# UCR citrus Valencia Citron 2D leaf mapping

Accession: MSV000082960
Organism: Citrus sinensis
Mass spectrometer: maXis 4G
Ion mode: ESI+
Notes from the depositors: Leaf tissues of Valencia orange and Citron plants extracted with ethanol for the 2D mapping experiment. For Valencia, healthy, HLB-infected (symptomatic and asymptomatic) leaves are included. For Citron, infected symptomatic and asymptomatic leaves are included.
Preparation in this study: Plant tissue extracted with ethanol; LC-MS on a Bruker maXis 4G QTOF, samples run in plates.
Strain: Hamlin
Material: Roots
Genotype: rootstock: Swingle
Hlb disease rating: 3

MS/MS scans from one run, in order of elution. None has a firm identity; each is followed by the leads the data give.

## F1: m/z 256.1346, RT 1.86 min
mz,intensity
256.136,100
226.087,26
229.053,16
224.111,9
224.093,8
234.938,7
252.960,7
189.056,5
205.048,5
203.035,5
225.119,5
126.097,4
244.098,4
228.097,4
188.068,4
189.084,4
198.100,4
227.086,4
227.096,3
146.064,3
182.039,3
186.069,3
Ion formula C16H18NO2+; adduct and structure open. This scan alone may not settle the call.

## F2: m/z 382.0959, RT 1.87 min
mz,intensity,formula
219.066,100,C12H11O4+
261.079,44,
382.096,38,C17H20NO7S+ precursor
220.069,15,
191.034,10,C10H7O4+
203.033,9,C11H7O4+
262.082,7,
243.067,5,
Tentative composition C17H20NO7S+. Confidence 0.78.

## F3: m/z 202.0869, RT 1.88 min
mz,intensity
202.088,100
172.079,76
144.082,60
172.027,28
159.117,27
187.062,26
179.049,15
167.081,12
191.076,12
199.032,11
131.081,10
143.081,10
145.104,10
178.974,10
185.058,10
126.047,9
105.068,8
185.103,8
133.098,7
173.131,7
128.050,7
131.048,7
Ion formula C12H12NO2+; adduct and structure open. This scan alone may not settle the call.

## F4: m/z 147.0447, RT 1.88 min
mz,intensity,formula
147.045,100,C9H7O2+ precursor
119.049,20,C8H7O+ (CO lost)
142.983,7,
123.961,5,
Ion formula C9H7O2+; adduct and structure open. This scan alone may not settle the call. Confidence 0.95.

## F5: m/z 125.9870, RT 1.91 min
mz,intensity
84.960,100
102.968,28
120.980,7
Probably not a sample metabolite as such: calcium adduct ion, CaC3H4NO2+. Confidence 0.65.

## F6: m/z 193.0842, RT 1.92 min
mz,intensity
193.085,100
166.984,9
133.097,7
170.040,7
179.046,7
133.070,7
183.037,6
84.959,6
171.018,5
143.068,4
Ion formula C11H13O3+; adduct and structure open. This scan alone may not settle the call.

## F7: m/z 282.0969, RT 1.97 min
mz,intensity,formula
120.045,100,C7H6NO+
282.097,59,C13H16NO6+ precursor
138.054,37,C7H8NO2+
264.086,32,C13H14NO5+ (H2O lost)
266.071,9,
263.089,9,
213.046,8,
121.046,8,
265.067,8,
229.102,7,
235.059,7,C12H11O5+ (CH5NO lost)
186.980,7,
228.029,6,
175.117,6,
196.062,6,C9H10NO4+ (C4H6O2 lost)
238.070,6,C11H12NO5+ (C2H4O lost)
278.072,6,
165.169,6,
122.051,5,
159.116,5,
189.030,5,
220.118,5,
Tentative composition C13H16NO6+. Confidence 0.60.
Possible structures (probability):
  anthraniloyl-O-glucose, Nc1ccccc1C(=O)OC1OC(CO)C(O)C(O)C1O as [M+H-H2O]+, p=14%
  N#Cc1ccc(OC2OC(CO)C(O)C(O)C2O)cc1 as [M+H]+, p=3%
  not listed, p=83%

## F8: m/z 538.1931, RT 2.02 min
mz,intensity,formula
538.191,100,C25H32NO12+ precursor
377.124,94,C19H21O8+
207.067,58,C11H11O4+
536.260,39,
507.496,31,
152.070,30,C8H10NO2+
331.087,25,C10H19O12+
519.002,23,
175.037,21,
281.079,21,C17H13O4+
536.208,20,
121.066,17,C8H9O+
387.213,16,
378.124,16,
219.176,14,C15H23O+
269.078,14,
135.044,13,C8H7O2+
127.038,13,C6H7O3+
299.087,13,
451.501,13,
498.490,12,
536.134,12,
Ion C25H32NO12+, likely [M+H]+ of C25H31NO12; structure open. This scan alone may not settle the call. Confidence 0.92.
Possible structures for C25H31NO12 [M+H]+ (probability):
  COc1cc(C=CC(=O)OCC2OC(OCc3cnc(C)c(O)c3CO)C(O)C(O)C2O)cc(OC)c1O (in silico), p=16%
  not listed, p=84%

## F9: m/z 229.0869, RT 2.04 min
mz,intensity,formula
229.087,100,C14H13O3+ precursor
175.038,10,C10H7O3+ (C4H6 lost)
187.042,4,
214.063,4,
213.053,3,C13H9O3+ (CH4 lost)
201.050,3,
187.078,2,
131.052,2,
211.077,1,C14H11O2+ (H2O lost)
132.053,1,
185.059,1,C12H9O2+ (C2H4O lost)
147.048,1,
199.079,1,
169.063,1,
177.015,1,
159.044,1,C10H7O2+ (C4H6O lost)
184.087,1,
189.054,1,C11H9O3+ (C3H4 lost)
121.068,1,
156.090,1,
197.061,1,C13H9O2+ (CH4O lost)
157.066,1,C11H9O+ (C3H4O2 lost)
Ion C14H13O3+, likely [M+H]+ of C14H12O3; structure open. This scan alone may not settle the call. Confidence 0.91.

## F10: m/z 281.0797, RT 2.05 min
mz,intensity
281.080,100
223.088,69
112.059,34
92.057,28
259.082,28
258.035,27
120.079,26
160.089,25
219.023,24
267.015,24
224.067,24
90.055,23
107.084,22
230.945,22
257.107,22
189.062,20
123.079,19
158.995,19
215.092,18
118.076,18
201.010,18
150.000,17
Ion formula C15H14NaO4+; adduct and structure open. This ion alone may not settle the call. Some main peaks are unassigned, so the spectrum may be mixed.

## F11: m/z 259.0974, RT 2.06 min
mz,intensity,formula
259.097,100,C15H15O4+ precursor
229.051,22,C13H9O4+ (C2H6 lost)
227.070,9,C14H11O3+ (CH4O lost)
243.066,6,C14H11O4+ (CH4 lost)
217.047,5,
201.054,4,C12H9O3+ (C3H6O lost)
252.957,4,
244.071,4,
189.053,3,
163.041,3,
234.941,3,
216.047,2,
206.053,2,
230.053,2,
228.098,2,
242.124,2,
205.035,2,
173.098,2,
228.069,2,
236.942,2,
254.950,2,
153.058,2,
Tentatively Xanthoxyletin, COc1c2c(cc3oc(=O)ccc13)OC(C)(C)C=C2 or a related isomer (C15H14O4, [M+H]+). Confidence 0.53.
Possible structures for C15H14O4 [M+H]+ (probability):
  Xanthoxyletin, COc1c2c(cc3oc(=O)ccc13)OC(C)(C)C=C2, p=25%
  Alloxanthoxyletin, COc1cc2oc(=O)ccc2c2c1C=CC(C)(C)O2, p=9%
  5-Methoxyseselin, COc1cc2c(c3oc(=O)ccc13)C=CC(C)(C)O2, p=6%
  not listed, p=60%

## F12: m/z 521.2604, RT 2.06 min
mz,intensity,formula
209.155,100,C13H21O2+
191.145,40,C13H19O+
227.164,31,C13H23O3+
219.177,13,
223.091,12,
507.501,10,
237.185,10,C15H25O2+
228.171,8,
389.214,7,
149.096,7,C10H13O+
163.147,7,C12H19+
121.028,7,C7H5O2+
173.138,7,
210.156,6,
121.062,6,
133.100,6,C10H13+
226.150,6,
151.111,6,C10H15O+
225.157,6,
87.045,6,C4H7O2+
123.082,6,C8H11O+
192.151,5,
Ion C24H41O12+, likely [M+H]+ of C24H40O12; structure open. Confidence 0.89.

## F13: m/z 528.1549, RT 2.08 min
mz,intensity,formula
245.081,100,C14H13O4+
229.086,43,C14H13O3+
407.133,23,C20H23O9+
203.073,22,C9H15O3S+
223.066,16,C8H15O5S+
366.100,15,C17H20NO6S+
525.236,15,
528.150,14,C23H30NO11S+ precursor
85.028,14,C4H5O2+
526.232,12,
247.093,11,
525.146,11,
282.108,10,
480.581,9,
259.096,9,C15H15O4+
127.040,9,C6H7O3+
145.053,8,
369.123,8,C14H25O9S+
526.145,8,
162.025,7,
187.073,7,
176.047,7,
Ion C23H30NO11S+, likely [M+H]+ of C23H29NO11S; structure open. This scan alone may not settle the call. Confidence 0.75.
Possible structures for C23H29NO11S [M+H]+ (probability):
  CC1(C)Oc2ccc3ccc(=O)oc3c2C(SCC(N)C(=O)O)C1OC1OC(CO)C(O)C(O)C1O (in silico), p=14%
  not listed, p=86%

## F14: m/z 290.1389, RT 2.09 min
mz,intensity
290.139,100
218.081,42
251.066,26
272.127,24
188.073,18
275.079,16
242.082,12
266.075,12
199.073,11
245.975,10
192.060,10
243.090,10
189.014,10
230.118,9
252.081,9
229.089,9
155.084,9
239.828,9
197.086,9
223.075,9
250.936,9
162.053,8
Tentative composition C16H20NO4+.

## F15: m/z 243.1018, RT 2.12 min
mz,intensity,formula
203.072,100,C12H11O3+ (C3H4 lost)
175.041,53,C10H7O3+ (C5H8 lost)
243.101,42,C15H15O3+ precursor
131.050,35,C9H7O+
229.087,22,C14H13O3+ (CH2 lost)
189.053,16,
147.045,14,C9H7O2+ (C6H8O lost)
187.026,14,
120.998,13,
209.099,12,
199.037,12,
212.088,12,
172.055,10,
186.076,10,
201.055,10,C12H9O3+ (C3H6 lost)
222.064,10,
235.052,10,
140.967,10,
231.113,10,
161.060,9,C10H9O2+ (C5H6O lost)
176.043,9,
209.026,9,
Ion C15H15O3+, likely [M+H]+ of C15H14O3; structure open. Likely class: Coumarins and derivatives. Confidence 0.83.
